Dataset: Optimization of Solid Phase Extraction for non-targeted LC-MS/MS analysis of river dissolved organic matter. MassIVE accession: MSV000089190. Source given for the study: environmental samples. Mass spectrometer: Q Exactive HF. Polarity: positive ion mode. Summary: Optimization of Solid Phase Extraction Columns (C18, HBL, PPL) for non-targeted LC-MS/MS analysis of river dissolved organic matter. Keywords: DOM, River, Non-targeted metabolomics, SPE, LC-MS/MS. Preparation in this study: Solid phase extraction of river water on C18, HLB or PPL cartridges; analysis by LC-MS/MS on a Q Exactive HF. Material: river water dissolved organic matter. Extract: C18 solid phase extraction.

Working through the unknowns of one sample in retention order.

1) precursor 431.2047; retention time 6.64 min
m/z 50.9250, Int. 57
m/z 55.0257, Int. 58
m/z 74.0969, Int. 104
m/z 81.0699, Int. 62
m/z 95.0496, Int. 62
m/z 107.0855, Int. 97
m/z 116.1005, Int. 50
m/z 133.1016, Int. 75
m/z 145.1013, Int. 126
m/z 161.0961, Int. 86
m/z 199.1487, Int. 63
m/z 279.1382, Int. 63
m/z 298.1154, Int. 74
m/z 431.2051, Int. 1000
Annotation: Tentative composition C22H32NaO7+. Another ion of the same compound would help confirm this.
Peak formulas, by exact mass: 81.0699: C6H9+ | 95.0496: C6H7O+ | 107.0855: C8H11+ | 133.1016: C10H13+ | 145.1013: C11H13+ | 161.0961: C11H13O+ | 199.1487: C15H19+ | 279.1382: C19H19O2+ | 431.2051: C22H32NaO7+ precursor

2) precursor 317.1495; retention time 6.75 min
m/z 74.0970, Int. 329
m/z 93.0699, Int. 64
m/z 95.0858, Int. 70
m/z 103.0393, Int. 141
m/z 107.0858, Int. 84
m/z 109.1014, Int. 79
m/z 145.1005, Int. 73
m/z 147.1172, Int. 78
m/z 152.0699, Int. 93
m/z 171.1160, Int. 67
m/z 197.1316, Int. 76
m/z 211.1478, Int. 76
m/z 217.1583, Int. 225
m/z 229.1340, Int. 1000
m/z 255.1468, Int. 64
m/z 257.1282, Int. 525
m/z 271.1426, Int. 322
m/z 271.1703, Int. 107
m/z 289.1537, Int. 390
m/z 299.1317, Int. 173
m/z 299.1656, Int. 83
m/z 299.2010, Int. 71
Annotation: Tentative composition C17H21N2O4+.
Peak formulas, by exact mass: 74.0970: C4H12N+ | 93.0699: C7H9+ | 95.0858: C7H11+ | 103.0393: C4H7O3+ | 107.0858: C8H11+ | 109.1014: C8H13+ | 145.1005: C11H13+ | 147.1172: C11H15+ | 152.0699: C8H10NO2+ | 211.1478: C16H19+ | 217.1583: C15H21O+ (C2N2O3 lost) | 229.1340: C14H17N2O+ (C3H4O3 lost) | 257.1282: C15H17N2O2+ (C2H4O2 lost)

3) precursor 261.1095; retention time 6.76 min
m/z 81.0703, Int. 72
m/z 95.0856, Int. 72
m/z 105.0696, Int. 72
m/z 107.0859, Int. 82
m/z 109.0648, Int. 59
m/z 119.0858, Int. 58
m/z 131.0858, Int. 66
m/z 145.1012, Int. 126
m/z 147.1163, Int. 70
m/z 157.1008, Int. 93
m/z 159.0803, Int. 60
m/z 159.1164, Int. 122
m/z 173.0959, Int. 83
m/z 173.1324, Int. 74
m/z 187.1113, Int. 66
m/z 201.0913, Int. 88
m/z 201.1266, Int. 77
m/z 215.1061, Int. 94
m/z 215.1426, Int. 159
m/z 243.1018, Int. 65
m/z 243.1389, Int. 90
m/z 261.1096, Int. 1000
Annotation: Ion C13H18NaO4+, likely [M+Na]+ of C13H18O4; structure open.
Peak formulas, by exact mass: 81.0703: C6H9+ | 95.0856: C7H11+ | 105.0696: C8H9+ | 107.0859: C8H11+ | 109.0648: C7H9O+ | 119.0858: C9H11+ | 131.0858: C10H11+ | 145.1012: C11H13+ | 147.1163: C11H15+ | 157.1008: C12H13+ | 159.0803: C11H11O+ | 159.1164: C12H15+ | 173.0959: C12H13O+ (CH5NaO3 lost) | 187.1113: C13H15O+ (H3NaO3 lost) | 201.0913: C13H13O2+ (H5NaO2 lost) | 261.1096: C13H18NaO4+ precursor

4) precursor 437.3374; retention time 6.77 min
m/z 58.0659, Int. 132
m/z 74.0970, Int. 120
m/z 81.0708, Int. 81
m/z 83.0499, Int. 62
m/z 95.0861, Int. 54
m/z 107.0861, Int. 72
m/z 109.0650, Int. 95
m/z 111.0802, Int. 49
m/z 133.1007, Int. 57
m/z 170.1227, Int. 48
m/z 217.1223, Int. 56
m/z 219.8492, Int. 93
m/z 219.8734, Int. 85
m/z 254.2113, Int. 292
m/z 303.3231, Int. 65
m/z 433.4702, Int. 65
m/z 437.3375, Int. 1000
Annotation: [M+H]+ of C25H44N2O4; a weak lead is CC1(C)CC2(CC(C)(C)N1)OC1(CCCCCCCCCCC1)N(CCC(=O)O)C2=O or something close to it. A better scan would help confirm this.
Candidates for C25H44N2O4 [M+H]+, with the chance of each: CC1(C)CC2(CC(C)(C)N1)OC1(CCCCCCCCCCC1)N(CCC(=O)O)C2=O 35% | not listed 65%
Peak formulas, by exact mass: 58.0659: C3H8N+ | 74.0970: C4H12N+ | 81.0708: C6H9+ | 83.0499: C5H7O+ | 95.0861: C7H11+ | 107.0861: C8H11+ | 109.0650: C7H9O+ | 111.0802: C7H11O+ | 133.1007: C10H13+ | 217.1223: C14H17O2+ | 254.2113: C15H28NO2+ | 437.3375: C25H45N2O4+ precursor

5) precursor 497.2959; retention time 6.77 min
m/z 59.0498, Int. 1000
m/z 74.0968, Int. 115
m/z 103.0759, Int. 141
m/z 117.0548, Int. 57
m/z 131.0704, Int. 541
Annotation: Ion C23H45O11+, likely [M+H]+ of C23H44O11; structure open.
Candidates, with the chance of each: COCCOCCOCCOCCOCCOCCOCCOCCOCCOCCC(=O)OC as [M+H-H2O]+ 10% | C#COCCOCCOCCOCCOCCOCCOCCOCCOCCOCCOC as [M+H]+ 4% | not listed 86%
Peak formulas, by exact mass: 59.0498: C3H7O+ | 103.0759: C5H11O2+ | 117.0548: C5H9O3+ | 131.0704: C6H11O3+

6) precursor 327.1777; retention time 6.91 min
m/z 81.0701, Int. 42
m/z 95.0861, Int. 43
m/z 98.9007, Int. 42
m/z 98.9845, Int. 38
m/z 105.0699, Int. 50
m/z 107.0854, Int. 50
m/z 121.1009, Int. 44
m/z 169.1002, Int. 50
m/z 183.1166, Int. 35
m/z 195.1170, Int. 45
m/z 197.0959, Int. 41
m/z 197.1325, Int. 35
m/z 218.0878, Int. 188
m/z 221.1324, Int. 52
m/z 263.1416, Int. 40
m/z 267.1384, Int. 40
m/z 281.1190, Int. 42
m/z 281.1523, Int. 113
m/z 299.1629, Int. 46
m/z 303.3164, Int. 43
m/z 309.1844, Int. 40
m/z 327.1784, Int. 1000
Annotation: Fragments with one fitting formula: 121.1009 C9H13+, 107.0854 C8H11+, 105.0699 C8H9+, 95.0861 C7H11+, 81.0701 C6H9+.

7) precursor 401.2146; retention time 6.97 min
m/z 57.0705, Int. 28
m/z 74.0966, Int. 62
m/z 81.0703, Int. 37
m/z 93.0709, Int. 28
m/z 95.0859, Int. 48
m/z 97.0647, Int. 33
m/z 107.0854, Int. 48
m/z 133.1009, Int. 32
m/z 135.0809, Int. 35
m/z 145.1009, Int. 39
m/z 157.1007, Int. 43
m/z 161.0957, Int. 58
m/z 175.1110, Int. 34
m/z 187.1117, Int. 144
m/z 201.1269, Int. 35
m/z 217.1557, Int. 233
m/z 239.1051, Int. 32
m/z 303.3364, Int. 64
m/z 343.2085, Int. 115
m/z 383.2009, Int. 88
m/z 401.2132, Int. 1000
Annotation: Fragments with one fitting formula: 145.1009 C11H13+, 135.0809 C9H11O+, 133.1009 C10H13+, 107.0854 C8H11+, 97.0647 C6H9O+, 95.0859 C7H11+, 81.0703 C6H9+, 74.0966 C4H12N+.

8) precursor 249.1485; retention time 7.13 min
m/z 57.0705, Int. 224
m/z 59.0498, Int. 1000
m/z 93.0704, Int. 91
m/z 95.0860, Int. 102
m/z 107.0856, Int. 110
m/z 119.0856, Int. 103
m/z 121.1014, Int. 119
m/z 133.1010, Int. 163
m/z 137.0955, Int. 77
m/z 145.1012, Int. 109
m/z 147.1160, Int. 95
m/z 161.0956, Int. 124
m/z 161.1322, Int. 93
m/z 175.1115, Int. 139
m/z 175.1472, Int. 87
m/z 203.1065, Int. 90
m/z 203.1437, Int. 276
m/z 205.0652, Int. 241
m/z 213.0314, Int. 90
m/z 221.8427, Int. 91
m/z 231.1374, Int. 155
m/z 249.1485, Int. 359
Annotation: Ion C15H21O3+, likely [M+H]+ of C15H20O3; structure open.
Peak formulas, by exact mass: 57.0705: C4H9+ | 59.0498: C3H7O+ | 93.0704: C7H9+ | 95.0860: C7H11+ | 107.0856: C8H11+ | 119.0856: C9H11+ | 121.1014: C9H13+ | 133.1010: C10H13+ | 137.0955: C9H13O+ | 145.1012: C11H13+ | 147.1160: C11H15+ | 161.0956: C11H13O+ (C4H8O2 lost) | 161.1322: C12H17+ (C3H4O3 lost) | 175.1115: C12H15O+ (C3H6O2 lost) | 203.1065: C13H15O2+ (C2H6O lost) | 203.1437: C14H19O+ (CH2O2 lost) | 231.1374: C15H19O2+ (H2O lost) | 249.1485: C15H21O3+ precursor
